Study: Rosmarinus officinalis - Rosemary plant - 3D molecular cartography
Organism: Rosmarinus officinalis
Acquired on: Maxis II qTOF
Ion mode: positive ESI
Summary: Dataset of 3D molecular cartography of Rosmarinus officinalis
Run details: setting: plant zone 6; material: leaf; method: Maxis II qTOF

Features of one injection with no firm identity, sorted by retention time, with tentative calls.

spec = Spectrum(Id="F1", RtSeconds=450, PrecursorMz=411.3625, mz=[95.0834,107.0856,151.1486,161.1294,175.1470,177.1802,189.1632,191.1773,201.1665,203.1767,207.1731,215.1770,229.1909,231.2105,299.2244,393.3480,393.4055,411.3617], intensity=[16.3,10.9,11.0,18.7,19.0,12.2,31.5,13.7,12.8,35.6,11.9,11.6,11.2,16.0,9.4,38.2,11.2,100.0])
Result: The ion is C29H47O+.

spec = Spectrum(Id="F2", RtSeconds=454, PrecursorMz=441.3740, mz=[95.0828,121.0917,123.1184,131.0882,135.1121,149.1030,149.1321,150.1365,163.1134,165.1253,191.1791,233.1890,234.1904,235.8239,245.1897,369.2064,423.3727,441.3744], intensity=[2.9,4.0,17.2,4.7,6.7,2.4,4.4,3.7,2.7,3.2,8.3,42.9,2.3,1.1,3.0,1.2,4.3,100.0], annotation=["","","","","","","C11H17+","","","","C14H23+","C16H25O+","","","C17H25O+","","","C30H49O2+ (precursor)"])
Result: Ion formula probably C30H49O2+. Confidence 0.74.
Structure candidates, most likely first: 17beta,21beta-Epoxyhopan-3-one, CC(C)C12CCC3(C)C4CCC5C6(C)CCC(=O)C(C)(C)C6CCC5(C)C4(C)CCC31O2 as [M+H]+ (0.10) | CC1(C)CCC2(C)CCC3(C=O)C(=CCC4C5(C)CCC(O)C(C)(C)C5CCC43C)C2C1 as [M+H]+ (0.10) | CC1(C)CC2C3=CCC4C5(C)CCC(O)C(C)(C)C5CCC4(C)C3(C)CCC2(C)C(O)C1O as [M+H-H2O]+ (0.05) | none of these (0.75)

spec = Spectrum(Id="F3", RtSeconds=455, PrecursorMz=247.1662, mz=[95.0848,107.0612,124.0869,148.0828,165.1082,165.1381,189.1191,206.1463,247.1629], intensity=[4.2,4.0,100.0,2.9,11.6,5.4,3.8,3.9,27.2], annotation=["C7H11+","C6H7N2+","C6H10N3+","","","C10H17N2+ loss of C2H2N4","","",""])
Result: Ion formula probably C12H19N6+. Confidence 0.74.
